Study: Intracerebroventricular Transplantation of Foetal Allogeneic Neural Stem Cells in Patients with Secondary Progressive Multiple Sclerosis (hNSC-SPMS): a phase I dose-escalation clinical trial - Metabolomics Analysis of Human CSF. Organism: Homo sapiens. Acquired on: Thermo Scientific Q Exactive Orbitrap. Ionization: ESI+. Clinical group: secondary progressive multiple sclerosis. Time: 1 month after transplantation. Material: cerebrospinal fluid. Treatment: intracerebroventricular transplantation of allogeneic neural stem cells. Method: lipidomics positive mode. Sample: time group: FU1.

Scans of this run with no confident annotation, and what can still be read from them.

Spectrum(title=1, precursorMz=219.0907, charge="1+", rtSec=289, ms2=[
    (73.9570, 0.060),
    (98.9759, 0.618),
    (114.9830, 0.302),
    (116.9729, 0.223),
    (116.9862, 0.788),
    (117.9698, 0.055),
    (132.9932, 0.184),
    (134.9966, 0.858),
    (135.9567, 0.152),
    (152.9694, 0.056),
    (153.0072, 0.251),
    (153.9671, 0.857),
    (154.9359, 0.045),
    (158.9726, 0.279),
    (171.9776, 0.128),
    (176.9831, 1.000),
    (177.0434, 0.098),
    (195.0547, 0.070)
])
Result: Reads as calcium adduct ion (CaC8H19O4+). The spectrum may be mixed.

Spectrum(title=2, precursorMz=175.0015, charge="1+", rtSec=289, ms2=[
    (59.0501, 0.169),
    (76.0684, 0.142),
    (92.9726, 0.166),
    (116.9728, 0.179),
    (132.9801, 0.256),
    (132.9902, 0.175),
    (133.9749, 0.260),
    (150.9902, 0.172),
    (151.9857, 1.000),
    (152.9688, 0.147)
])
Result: Reads as inorganic or metal-containing ion.

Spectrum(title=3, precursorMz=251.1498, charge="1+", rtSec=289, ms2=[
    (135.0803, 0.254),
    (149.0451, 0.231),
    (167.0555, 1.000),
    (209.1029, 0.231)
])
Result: Reads as siloxane background ion. A better scan would help confirm this. The spectrum may be mixed.

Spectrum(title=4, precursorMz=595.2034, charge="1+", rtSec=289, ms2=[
    (59.0613, 1.000, "C2H7N2+"),
    (84.0058, 0.490, "CH3NNaO2+"),
    (121.0975, 0.552, "C4H13N2O2+"),
    (164.1147, 0.569),
    (226.8198, 0.587),
    (232.0107, 0.540),
    (349.4131, 0.646)
])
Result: Best ion formula, uncertain: C28H28N8NaO6+.

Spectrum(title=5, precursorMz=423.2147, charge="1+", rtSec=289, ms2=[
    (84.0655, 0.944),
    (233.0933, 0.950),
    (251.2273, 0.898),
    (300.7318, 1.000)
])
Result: Composition C24H32NaO5+; not identified further. Another ion of the same compound would help confirm this. Much of the strong signal is not assigned to this ion.

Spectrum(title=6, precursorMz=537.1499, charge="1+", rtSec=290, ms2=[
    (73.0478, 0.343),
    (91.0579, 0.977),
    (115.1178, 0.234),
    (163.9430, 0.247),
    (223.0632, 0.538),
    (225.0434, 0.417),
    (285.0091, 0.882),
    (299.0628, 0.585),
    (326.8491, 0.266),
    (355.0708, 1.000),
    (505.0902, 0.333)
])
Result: Reads as siloxane background ion.

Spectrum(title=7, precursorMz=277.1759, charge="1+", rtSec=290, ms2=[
    (100.0763, 0.314, "C5H10NO+"),
    (130.0864, 0.276, "C6H12NO2+"),
    (174.1129, 0.684, "C8H16NO3+"),
    (177.0513, 0.225, "C5H9N2O5+"),
    (277.1751, 1.000, "C12H25N2O5+ (precursor)")
])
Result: Best ion formula, uncertain: C12H25N2O5+. Likely class: Carboxylic acids and derivatives.
Candidates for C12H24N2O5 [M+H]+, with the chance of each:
0.14 COC(=O)CCNCCN(CCO)CCC(=O)OC
0.86 something else

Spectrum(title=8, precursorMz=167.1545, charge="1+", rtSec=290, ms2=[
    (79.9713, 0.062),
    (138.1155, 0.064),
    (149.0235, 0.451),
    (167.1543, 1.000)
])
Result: Best ion formula, uncertain: C10H19N2+. The spectrum may be mixed.

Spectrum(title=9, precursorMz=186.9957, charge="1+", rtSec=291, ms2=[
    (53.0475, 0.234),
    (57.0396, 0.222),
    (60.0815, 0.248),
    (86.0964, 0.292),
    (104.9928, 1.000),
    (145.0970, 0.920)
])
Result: No confident match or formula. The spectrum may be mixed.

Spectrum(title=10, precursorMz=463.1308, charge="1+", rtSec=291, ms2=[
    (67.9627, 0.091),
    (73.0477, 0.180),
    (91.0578, 0.653, "C4H11S+"),
    (150.0367, 0.102, "C5H6F2NO2+"),
    (167.0557, 0.323),
    (223.0444, 0.128),
    (223.0635, 0.793),
    (225.0432, 0.521),
    (285.0096, 0.212),
    (299.0614, 1.000, "C16H13NO3S+•"),
    (355.0689, 0.209, "C19H10F3N2O2+"),
    (359.0293, 0.239, "C17H9F2N2O3S+")
])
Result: Best ion formula, uncertain: C23H22F3N2O3S+. Likely class: Organooxygen compounds.

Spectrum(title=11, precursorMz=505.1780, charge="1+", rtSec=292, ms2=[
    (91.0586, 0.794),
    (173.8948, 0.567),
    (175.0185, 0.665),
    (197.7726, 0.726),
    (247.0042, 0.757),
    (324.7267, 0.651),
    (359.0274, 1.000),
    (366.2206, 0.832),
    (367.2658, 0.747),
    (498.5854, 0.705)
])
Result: Reads as siloxane background ion. A better scan would help confirm this.

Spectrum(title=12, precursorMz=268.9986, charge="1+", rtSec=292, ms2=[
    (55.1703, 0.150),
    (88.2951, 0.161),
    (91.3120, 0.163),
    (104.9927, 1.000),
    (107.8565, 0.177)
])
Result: Reads as salt cluster ion (C6H9O6Na4+). A better scan would help confirm this. The spectrum may be mixed.

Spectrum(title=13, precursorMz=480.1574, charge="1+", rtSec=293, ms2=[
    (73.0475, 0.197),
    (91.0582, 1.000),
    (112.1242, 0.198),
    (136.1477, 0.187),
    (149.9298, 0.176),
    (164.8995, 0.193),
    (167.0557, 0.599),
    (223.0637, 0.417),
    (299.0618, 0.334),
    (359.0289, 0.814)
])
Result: Reads as siloxane background ion.

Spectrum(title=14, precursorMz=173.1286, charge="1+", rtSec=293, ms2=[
    (54.0532, 0.110),
    (58.0661, 0.125, "C3H8N+"),
    (59.9716, 0.118),
    (76.0765, 0.350, "C3H10NO+ (loss of C5H7NO)"),
    (86.0973, 0.137, "C5H12N+ (loss of C3H5NO2)"),
    (112.1128, 0.143, "C7H14N+ (loss of CH3NO2)"),
    (126.0539, 0.149),
    (130.1228, 0.159, "C7H16NO+ (loss of HNCO)"),
    (140.8966, 0.151),
    (146.1163, 0.210),
    (155.1174, 0.224, "C8H15N2O+ (loss of H2O)"),
    (173.1277, 1.000, "C8H17N2O2+ (precursor)")
])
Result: Best ion formula, uncertain: C8H17N2O2+.

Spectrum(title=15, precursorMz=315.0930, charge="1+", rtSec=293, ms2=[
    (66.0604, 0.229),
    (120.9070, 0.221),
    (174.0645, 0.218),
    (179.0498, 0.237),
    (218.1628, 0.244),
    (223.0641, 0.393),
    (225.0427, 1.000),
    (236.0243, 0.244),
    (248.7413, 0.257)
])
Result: Reads as siloxane background ion. A better scan would help confirm this.

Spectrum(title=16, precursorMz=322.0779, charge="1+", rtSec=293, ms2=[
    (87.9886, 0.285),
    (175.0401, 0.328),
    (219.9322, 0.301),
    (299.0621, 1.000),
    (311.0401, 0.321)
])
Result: Reads as siloxane background ion. A better scan would help confirm this.

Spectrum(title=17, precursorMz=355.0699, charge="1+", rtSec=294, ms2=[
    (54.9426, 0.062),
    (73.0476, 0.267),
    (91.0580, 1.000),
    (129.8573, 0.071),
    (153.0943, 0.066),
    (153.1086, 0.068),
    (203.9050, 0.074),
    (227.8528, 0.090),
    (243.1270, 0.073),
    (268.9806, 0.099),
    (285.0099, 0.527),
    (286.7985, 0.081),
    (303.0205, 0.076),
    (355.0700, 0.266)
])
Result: Reads as siloxane background ion.

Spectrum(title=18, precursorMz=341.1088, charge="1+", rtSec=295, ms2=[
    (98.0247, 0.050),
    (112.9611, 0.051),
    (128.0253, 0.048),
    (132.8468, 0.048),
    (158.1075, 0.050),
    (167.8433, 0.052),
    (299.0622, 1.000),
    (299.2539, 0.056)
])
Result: Reads as siloxane background ion. A better scan would help confirm this.

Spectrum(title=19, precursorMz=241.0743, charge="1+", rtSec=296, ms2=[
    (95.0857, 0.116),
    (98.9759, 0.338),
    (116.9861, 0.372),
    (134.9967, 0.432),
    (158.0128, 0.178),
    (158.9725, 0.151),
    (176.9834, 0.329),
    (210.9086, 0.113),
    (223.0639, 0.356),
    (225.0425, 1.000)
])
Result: Reads as siloxane background ion. The spectrum may be mixed.

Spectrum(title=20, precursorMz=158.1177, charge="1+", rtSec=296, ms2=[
    (72.0815, 0.198, "C4H10N+ (loss of C4H6O2)"),
    (98.0606, 0.153, "C5H8NO+ (loss of C3H8O)"),
    (116.1074, 0.354, "C6H14NO+ (loss of C2H2O)"),
    (116.9720, 0.294),
    (124.8911, 0.144),
    (130.1226, 0.242, "C7H16NO+ (loss of CO)"),
    (140.1073, 0.302, "C8H14NO+ (loss of H2O)"),
    (155.1939, 0.131),
    (158.1177, 1.000, "C8H16NO2+ (precursor)")
])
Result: Ion C8H16NO2+, likely [M+H]+ of C8H15NO2; structure open. The spectrum may be mixed.

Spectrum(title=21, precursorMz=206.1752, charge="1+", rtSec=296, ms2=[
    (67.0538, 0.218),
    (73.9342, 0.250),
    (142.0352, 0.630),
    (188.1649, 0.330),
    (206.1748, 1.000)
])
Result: Best ion formula, uncertain: C10H24NO3+.

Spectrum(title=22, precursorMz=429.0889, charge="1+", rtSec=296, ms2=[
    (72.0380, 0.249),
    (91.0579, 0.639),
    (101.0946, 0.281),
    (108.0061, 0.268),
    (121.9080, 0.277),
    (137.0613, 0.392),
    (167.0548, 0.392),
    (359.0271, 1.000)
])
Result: Reads as siloxane background ion. A better scan would help confirm this.

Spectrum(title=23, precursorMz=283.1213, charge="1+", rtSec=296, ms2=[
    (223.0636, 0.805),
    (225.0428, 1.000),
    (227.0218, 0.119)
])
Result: Reads as siloxane background ion.

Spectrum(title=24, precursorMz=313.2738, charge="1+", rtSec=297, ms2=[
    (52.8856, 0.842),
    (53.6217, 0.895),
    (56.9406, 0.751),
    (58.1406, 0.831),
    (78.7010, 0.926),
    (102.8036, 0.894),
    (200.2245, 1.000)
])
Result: Best ion formula, uncertain: C19H37O3+. Another ion of the same compound would help confirm this. Much of the strong signal is not assigned to this ion.

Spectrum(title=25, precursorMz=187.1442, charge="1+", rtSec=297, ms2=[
    (60.0820, 0.182, "C3H10N+"),
    (104.9927, 0.473),
    (145.0975, 0.580, "C6H13N2O2+ (loss of C3H6)"),
    (187.1445, 1.000, "C9H19N2O2+ (precursor)")
])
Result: Composition C9H19N2O2+; not identified further. A better scan would help confirm this. The spectrum may be mixed.
